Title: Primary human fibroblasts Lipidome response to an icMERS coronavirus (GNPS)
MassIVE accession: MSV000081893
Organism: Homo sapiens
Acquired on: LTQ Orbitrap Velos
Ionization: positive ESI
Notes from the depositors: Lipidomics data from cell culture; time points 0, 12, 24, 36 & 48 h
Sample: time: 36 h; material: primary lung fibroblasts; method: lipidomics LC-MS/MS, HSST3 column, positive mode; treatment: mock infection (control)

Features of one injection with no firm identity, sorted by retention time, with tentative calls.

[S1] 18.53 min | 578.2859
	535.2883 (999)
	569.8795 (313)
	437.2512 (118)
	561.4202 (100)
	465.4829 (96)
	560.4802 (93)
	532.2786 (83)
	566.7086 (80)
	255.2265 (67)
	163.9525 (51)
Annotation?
Composition C28H46NNaO8P+; not identified further. This scan alone may not settle the call. Much of the strong signal is not assigned to this ion.

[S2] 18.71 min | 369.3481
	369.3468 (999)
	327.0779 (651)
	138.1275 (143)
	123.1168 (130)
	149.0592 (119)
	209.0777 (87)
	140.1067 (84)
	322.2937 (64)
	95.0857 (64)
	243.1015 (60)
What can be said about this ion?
Ion formula probably C22H45N2O2+. Another ion of the same compound would help confirm this.

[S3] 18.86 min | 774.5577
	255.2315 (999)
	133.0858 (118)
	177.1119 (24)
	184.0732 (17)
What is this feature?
[M+NH4]+ of C38H76O14; a weak lead is CCCCCCCCCCCCCC(=O)OCCOCCOCCOCCOCCOCCOCCOCCOCCOCCOCCOCCO or something close to it. Estimated probability 0.51.
Peak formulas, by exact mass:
- 255.2315 C16H31O2+
- 133.0858 C6H13O3+
Structure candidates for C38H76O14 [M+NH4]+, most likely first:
- CCCCCCCCCCCCCC(=O)OCCOCCOCCOCCOCCOCCOCCOCCOCCOCCOCCOCCO 0.32
- not listed 0.68

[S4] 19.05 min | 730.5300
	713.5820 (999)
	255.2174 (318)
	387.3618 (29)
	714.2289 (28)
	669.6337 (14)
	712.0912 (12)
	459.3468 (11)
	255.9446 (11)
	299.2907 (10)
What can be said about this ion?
Composition C36H76NO13+; not identified further. This scan alone may not settle the call. Much of the strong signal is not assigned to this ion.

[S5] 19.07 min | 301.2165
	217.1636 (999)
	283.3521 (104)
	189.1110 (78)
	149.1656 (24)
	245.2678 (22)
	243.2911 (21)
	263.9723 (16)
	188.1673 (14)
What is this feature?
Composition C20H29O2+; not identified further. This scan alone may not settle the call. Much of the strong signal is not assigned to this ion.

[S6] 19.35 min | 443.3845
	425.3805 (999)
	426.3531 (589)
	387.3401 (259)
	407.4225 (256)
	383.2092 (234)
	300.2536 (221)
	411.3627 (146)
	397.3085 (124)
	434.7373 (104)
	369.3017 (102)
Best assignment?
Ion formula probably C25H51N2O4+.

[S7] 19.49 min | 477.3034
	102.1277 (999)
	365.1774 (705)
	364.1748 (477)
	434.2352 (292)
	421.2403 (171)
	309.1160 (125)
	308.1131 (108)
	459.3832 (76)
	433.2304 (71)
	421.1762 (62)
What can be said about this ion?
Losses from the precursor: C4H8 to 421.2403. Low-mass fragments fit 102.1277 C6H16N+. No formula scored well. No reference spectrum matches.

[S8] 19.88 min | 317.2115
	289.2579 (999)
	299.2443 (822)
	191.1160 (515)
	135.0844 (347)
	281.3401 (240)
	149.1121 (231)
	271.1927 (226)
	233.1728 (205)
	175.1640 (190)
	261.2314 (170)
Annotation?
Composition C20H29O3+; not identified further. This scan alone may not settle the call. Much of the strong signal is not assigned to this ion.

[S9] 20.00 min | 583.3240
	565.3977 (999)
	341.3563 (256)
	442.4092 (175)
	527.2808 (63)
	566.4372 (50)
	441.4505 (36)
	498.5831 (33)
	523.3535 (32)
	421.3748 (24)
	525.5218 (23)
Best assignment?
Ion formula probably C32H48NaO8+. Much of the strong signal is not assigned to this ion.

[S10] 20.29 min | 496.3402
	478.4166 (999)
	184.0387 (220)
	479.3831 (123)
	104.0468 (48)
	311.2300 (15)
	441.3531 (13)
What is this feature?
Ion formula probably C24H51NO7P+. Much of the strong signal is not assigned to this ion.

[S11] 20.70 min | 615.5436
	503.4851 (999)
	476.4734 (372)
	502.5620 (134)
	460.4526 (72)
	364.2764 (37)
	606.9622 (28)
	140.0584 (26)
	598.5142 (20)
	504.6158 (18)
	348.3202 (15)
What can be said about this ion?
Likely inorganic or metal-containing ion. This scan alone may not settle the call. Estimated probability 0.78.

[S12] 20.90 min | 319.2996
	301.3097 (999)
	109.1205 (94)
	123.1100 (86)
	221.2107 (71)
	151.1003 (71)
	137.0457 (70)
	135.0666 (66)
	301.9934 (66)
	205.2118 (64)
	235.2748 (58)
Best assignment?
Composition C22H39O+; not identified further. This scan alone may not settle the call. Much of the strong signal is not assigned to this ion.

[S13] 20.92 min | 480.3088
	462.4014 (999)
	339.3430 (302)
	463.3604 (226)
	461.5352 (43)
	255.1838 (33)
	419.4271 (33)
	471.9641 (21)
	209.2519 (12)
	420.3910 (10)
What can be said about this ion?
Composition C23H47NO7P+; not identified further. This scan alone may not settle the call. Much of the strong signal is not assigned to this ion.

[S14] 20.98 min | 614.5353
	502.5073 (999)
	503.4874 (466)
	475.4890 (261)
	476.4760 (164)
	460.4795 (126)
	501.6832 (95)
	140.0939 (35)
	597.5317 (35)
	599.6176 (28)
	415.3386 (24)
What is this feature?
Likely inorganic or metal-containing ion. This scan alone may not settle the call. Estimated probability 0.78.

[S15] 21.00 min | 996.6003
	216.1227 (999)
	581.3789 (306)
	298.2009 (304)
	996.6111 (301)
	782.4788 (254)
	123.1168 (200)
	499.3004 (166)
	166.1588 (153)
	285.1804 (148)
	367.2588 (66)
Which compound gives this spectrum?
Low-mass fragments fit 166.1588 C11H20N+, 123.1168 C9H15+. No formula scored well. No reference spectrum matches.

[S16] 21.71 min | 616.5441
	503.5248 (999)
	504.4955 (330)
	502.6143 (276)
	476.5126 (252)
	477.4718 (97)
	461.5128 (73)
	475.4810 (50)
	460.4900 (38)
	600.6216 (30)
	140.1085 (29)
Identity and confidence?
Likely inorganic or metal-containing ion. This scan alone may not settle the call. Estimated probability 0.78.

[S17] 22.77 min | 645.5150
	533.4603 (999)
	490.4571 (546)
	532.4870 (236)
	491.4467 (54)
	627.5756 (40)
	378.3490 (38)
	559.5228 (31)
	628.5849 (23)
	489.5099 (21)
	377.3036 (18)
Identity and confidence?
Likely inorganic or metal-containing ion. This scan alone may not settle the call. Estimated probability 0.68.

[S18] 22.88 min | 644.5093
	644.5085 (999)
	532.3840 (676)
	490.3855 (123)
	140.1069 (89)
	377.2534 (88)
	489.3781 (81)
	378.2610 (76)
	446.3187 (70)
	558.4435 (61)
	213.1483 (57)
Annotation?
Formula candidates: C36H70NO8+ (score 0.82, explains 80%). If right, neutral C36H69NO8, [M+H]+. Assuming C36H70NO8+: peaks explained: 532.3840 C28H54NO8+, 489.3781 C27H53O7+, 377.2534 C19H37O7+, 213.1483 C12H21O3+, 140.1069 C8H14NO+. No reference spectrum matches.

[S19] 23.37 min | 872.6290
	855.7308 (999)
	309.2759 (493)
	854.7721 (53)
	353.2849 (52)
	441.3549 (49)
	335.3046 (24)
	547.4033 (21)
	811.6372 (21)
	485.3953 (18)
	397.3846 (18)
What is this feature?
Composition C44H90NO15+; not identified further. This scan alone may not settle the call. Much of the strong signal is not assigned to this ion.

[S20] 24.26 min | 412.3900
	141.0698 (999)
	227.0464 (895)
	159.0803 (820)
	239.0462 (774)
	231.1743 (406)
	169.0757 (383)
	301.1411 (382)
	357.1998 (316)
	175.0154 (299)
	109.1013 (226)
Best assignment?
Low-mass fragments fit 141.0698 C11H9+, 109.1013 C8H13+. No formula scored well. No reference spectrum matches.

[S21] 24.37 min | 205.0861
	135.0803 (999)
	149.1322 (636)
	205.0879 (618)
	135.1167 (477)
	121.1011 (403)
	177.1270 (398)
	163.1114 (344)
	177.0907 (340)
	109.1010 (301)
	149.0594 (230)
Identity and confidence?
Composition C12H13O3+; not identified further.

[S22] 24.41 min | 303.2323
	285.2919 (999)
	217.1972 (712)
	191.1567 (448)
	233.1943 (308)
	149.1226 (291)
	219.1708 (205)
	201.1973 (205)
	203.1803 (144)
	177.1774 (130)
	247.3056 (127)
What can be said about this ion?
Composition C20H31O2+; not identified further. This scan alone may not settle the call. Much of the strong signal is not assigned to this ion.

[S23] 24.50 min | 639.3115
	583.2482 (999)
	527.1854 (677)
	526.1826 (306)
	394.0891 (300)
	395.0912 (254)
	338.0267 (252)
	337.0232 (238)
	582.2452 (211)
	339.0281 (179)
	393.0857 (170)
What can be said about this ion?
Losses from the precursor: C4H8 to 583.2482. No formula scored well. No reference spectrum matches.

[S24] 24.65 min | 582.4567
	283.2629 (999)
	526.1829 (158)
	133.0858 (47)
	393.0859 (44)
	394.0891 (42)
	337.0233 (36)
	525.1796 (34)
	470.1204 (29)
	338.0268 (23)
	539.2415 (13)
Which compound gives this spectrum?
Formula candidates: C30H64NO9+ (score 0.19, explains 43%). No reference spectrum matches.

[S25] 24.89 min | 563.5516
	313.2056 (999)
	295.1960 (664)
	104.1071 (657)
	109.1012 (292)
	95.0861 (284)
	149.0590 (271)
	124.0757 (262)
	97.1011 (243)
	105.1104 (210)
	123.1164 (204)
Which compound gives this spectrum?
Low-mass fragments fit 123.1164 C9H15+, 109.1012 C8H13+, 104.1071 C5H14NO+, 97.1011 C7H13+, 95.0861 C7H11+. Often a marker: 104.1071 (choline); isomers are possible. No formula scored well. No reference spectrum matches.

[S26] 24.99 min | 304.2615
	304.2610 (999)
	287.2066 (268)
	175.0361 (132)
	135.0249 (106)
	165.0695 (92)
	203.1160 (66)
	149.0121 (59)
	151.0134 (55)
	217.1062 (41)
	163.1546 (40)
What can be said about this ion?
No formula scored well. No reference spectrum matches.

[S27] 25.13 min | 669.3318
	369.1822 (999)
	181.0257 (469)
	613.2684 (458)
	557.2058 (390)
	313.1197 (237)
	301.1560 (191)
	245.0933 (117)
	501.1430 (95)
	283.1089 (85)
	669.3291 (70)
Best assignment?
Losses from the precursor: C4H8 to 613.2684. Formula candidates: C41H46N2NaO5+ (score 0.12, explains 100%). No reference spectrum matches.

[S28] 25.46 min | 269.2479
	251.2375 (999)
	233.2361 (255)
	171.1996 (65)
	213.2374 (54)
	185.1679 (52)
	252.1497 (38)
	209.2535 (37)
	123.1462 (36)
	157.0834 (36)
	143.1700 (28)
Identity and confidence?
Tentatively the lipid FA 17:1 (C17H32O2, [M+H]+). Estimated probability 0.51.
Peak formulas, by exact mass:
- 251.2375 C17H31O+ (loss of H2O)

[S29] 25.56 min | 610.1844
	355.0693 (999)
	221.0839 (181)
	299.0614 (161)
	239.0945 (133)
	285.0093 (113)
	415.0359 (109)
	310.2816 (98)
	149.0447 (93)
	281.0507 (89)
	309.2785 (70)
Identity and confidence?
Likely siloxane background ion. Estimated probability 0.95.

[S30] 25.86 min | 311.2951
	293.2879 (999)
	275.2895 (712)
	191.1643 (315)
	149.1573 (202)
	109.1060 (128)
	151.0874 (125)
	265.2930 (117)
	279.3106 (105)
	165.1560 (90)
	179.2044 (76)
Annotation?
Ion formula probably C20H39O2+. Much of the strong signal is not assigned to this ion.
